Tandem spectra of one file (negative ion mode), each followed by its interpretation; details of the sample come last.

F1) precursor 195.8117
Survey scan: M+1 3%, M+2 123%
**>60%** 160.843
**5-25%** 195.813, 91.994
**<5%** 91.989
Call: Likely inorganic or metal-containing ion. This scan alone may not settle the call. (p = 0.59). It comes off at 9.3 min. Energy setting: 53.

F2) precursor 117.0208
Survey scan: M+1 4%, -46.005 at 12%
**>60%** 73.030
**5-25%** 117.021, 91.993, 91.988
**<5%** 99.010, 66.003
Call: Tentative composition C5HN4-. Another ion of the same compound would help confirm this. It comes off at 9.1 min. Energy setting: 53.

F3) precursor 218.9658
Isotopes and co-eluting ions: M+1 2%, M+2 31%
**>60%** 68.996 [CF3-]
**5-25%** 112.987, 135.818, 176.870
Call: Likely 1,1,1,3,3,3-hexafluoropropane-2,2-diol, OC(O)(C(F)(F)F)C(F)(F)F (C3H2F6O2, [M+Cl]-). This scan alone may not settle the call. (p = 0.75). It comes off at 9.1 min. Energy setting: 53.
Chance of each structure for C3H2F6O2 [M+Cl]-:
- 0.75 1,1,1,3,3,3-hexafluoropropane-2,2-diol, OC(O)(C(F)(F)F)C(F)(F)F
- 0.25 not listed

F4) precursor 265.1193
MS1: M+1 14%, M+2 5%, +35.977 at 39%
**>60%** 73.041 [C2H5N2O-]
**25-60%** 164.073, 265.120 [C13H17N2O4- precursor], 221.093 [C11H13N2O3-]
**5-25%** 82.955, 116.133, 51.896, 57.953
Call: Likely H-Thr-Phe-OH, CC(O)C(N)C(=O)NC(Cc1ccccc1)C(=O)O or a close isomer (C13H18N2O4, [M-H]-). Likely class: Carboxylic acids and derivatives. (p = 0.89). It comes off at 9.2 min. Energy setting: 53.
Chance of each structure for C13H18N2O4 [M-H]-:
- 0.89 H-Thr-Phe-OH, CC(O)C(N)C(=O)NC(Cc1ccccc1)C(=O)O
- 0.11 not listed

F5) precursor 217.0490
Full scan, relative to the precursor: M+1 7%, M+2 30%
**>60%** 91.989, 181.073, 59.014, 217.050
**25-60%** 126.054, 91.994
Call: Tentative composition C6H14ClO6-. This scan alone may not settle the call. It comes off at 8.9 min. Energy setting: 53.

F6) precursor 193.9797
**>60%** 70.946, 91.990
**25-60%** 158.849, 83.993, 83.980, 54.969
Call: Likely inorganic or metal-containing ion. This scan alone may not settle the call. (p = 0.78). It comes off at 9.2 min. Energy setting: 53.

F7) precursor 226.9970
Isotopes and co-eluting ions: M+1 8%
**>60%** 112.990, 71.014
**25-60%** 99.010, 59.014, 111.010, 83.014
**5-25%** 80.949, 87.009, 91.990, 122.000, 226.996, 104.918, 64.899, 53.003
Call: Reads as magnesium adduct ion (MgC8H8O4Cl-). (p = 0.55). It comes off at 9.3 min. Energy setting: 53.

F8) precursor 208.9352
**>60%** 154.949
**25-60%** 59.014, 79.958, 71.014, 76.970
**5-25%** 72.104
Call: Likely inorganic or metal-containing ion. This scan alone may not settle the call. (p = 0.78). It comes off at 9.2 min. Energy setting: 53.

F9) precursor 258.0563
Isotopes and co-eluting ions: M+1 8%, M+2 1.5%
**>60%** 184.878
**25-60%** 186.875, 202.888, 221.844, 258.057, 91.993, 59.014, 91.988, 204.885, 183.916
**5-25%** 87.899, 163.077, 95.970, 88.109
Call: Likely inorganic or metal-containing ion. (p = 0.80). It comes off at 8.9 min. Energy setting: 53.

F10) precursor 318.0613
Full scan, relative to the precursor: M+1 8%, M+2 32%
**>60%** 150.044 [C4H9ClN3O-], 133.017 [C4H6ClN2O-]
**25-60%** 126.032 [C3H9ClNO2-], 66.010, 282.085 [C10H12N5O5-], 108.022 [C3H7ClNO-]
**5-25%** 107.038 [C3H8ClN2-], 65.999 [C3NO-], 82.042, 91.991 [C2H3ClNO-]
**<5%** 78.011 [C3N3-]
Call: Likely Guanosine, Nc1nc2c(ncn2C2OC(CO)C(O)C2O)c(=O)[nH]1 (C10H13N5O5, [M+Cl]-). Likely class: Purine nucleosides. (p = 0.84). It comes off at 8.9 min. Energy setting: 53.
Chance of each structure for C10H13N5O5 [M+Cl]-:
- 0.84 Guanosine, Nc1nc2c(ncn2C2OC(CO)C(O)C2O)c(=O)[nH]1
- 0.03 7-beta-Ribofuranosylguanine, Nc1nc2ncn(C3OC(CO)C(O)C3O)c2c(=O)[nH]1
- 0.13 not listed

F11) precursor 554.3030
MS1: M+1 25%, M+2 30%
**>60%** 279.233 [C18H31O2-], 78.959
**25-60%** 554.304 [C26H50ClNO7P- precursor], 504.310
**5-25%** 91.988
Call: A weak lead: LPC 18:2, C26H50NO7P, [M+Cl]-. This scan alone may not settle the call. (p = 0.66). It comes off at 8.9 min. Energy setting: 53.

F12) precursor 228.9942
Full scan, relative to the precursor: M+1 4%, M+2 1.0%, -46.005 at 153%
**>60%** 68.996 [CF3-]
**25-60%** 112.987
**5-25%** 182.990 [C3HF6O2-]
Call: Tentative composition C4H3F6O4-. (p = 0.84). It comes off at 9.3 min. Energy setting: 53.

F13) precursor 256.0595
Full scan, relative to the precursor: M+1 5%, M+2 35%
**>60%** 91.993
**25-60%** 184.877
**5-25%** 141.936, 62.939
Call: Likely inorganic or metal-containing ion. This scan alone may not settle the call. (p = 0.78). It comes off at 9.1 min. Energy setting: 53.

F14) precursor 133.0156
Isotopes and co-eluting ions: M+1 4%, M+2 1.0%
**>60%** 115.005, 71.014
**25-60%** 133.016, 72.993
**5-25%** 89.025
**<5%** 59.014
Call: Precursor loses H2O to 115.005. Low-mass fragments fit 72.993 C2HO3-, 71.014 C3H3O2-. It comes off at 9.1 min. Energy setting: 53.

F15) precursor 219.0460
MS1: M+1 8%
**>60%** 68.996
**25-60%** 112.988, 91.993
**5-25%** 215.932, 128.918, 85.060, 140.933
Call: Tentative composition C6H14ClO6-. The selected precursor is its M+2 isotope peak. It comes off at 8.9 min. Energy setting: 53.

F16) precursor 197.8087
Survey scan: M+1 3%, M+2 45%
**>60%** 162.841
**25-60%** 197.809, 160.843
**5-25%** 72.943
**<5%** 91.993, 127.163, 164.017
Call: Likely inorganic or metal-containing ion. (p = 0.80). It comes off at 9.2 min. Energy setting: 53.

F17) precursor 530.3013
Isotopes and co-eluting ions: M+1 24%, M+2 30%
**>60%** 78.959, 255.233 [C16H31O2-]
**25-60%** 480.310
**5-25%** 530.302 [C24H50ClNO7P- precursor]
**<5%** 224.070
Call: Probably LPC 16:0, C24H50NO7P, as [M+Cl]-. (p = 0.81). It comes off at 9.1 min. Energy setting: 53.

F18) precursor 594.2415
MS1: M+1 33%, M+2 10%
**>60%** 79.958, 514.285 [C26H44NO7S-]
**5-25%** 80.966 [HO3S-], 594.243 [C26H44NO10S2- precursor], 106.982, 124.009
Call: Likely formula C26H45NO10S2 ([M-H]-, ion C26H44NO10S2-). Likely class: Steroids and steroid derivatives. (p = 0.86). It comes off at 9.0 min. Energy setting: 53.
Chance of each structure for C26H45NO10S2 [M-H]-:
- 0.13 CC(CCC(=O)NCCS(=O)(=O)O)C1CCC2C3C(OS(=O)(=O)O)CC4CC(O)CCC4(C)C3CC(O)C12C
- 0.11 CC(CCC(=O)NCCS(=O)(=O)O)C1CCC2C3C(OS(=O)(=O)O)C(O)C4CC(O)CCC4(C)C3CCC12C
- 0.10 3-Sulfocholyltaurine, CC(CCC(=O)NCCS(=O)(=O)O)C1CCC2C3C(O)CC4CC(OS(=O)(=O)O)CCC4(C)C3CC(O)C12C
- 0.66 not listed

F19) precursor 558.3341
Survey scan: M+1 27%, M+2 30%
**>60%** 78.959, 283.265 [C18H35O2-]
**25-60%** 558.336 [C26H54ClNO7P- precursor]
**5-25%** 508.341, 96.961, 79.958
**<5%** 224.070
Call: A weak lead: LPC 18:0, C26H54NO7P, [M+Cl]-. (p = 0.60). It comes off at 9.0 min. Energy setting: 53.

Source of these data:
Organism or sample type: Mus musculus
Mass spectrometer: Thermo Q Exactive Orbitrap
Time: 4 h after injection
Material: duodenum intestinal content
Treatment: vehicle (saline)
Sample: sample source: Intestinal content; chromatography: HILIC; Merck SeQuant ZIC-HILIC (150 x 2.1 mm, 5 µm); treatment group: Vehicle
Study: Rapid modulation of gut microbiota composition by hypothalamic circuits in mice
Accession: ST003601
